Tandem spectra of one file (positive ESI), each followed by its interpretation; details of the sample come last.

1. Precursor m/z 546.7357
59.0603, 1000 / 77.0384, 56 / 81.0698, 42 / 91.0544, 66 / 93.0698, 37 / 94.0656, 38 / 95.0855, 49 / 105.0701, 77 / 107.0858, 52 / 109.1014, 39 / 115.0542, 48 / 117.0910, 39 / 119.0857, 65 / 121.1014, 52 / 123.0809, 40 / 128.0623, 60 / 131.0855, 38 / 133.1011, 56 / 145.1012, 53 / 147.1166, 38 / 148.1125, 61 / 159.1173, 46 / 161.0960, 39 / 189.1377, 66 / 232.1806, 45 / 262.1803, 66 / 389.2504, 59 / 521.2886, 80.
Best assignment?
By mass alone: 105.0701 C8H9+, 91.0544 C7H7+, 59.0603 C2H7N2+. Elutes at 11.1 min.

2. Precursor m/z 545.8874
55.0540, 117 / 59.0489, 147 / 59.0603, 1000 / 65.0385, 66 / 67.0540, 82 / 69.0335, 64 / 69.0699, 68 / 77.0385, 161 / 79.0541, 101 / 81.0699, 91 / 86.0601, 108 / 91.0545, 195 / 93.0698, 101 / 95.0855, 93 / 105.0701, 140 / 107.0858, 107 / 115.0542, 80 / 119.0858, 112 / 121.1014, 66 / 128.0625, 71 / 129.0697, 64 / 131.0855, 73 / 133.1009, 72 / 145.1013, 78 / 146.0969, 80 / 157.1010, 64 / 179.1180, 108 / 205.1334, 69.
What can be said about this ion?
By mass alone: 91.0545 C7H7+, 77.0385 C6H5+, 59.0603 C2H7N2+. Often a marker: 91.0545 (benzyl or tropylium); isomers are possible. Elutes at 11.2 min.

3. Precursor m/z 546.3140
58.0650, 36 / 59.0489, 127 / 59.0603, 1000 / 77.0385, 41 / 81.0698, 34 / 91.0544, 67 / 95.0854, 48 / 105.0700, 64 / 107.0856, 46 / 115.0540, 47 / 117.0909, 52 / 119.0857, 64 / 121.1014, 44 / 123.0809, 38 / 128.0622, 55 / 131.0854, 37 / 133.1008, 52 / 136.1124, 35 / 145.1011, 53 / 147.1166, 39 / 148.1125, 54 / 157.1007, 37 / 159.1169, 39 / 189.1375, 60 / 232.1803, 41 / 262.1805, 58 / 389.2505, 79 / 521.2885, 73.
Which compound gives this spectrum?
By mass alone: 91.0544 C7H7+, 59.0603 C2H7N2+, 59.0489 C3H7O+. Elutes at 11.2 min.

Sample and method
Source given for the study: Water
Sample: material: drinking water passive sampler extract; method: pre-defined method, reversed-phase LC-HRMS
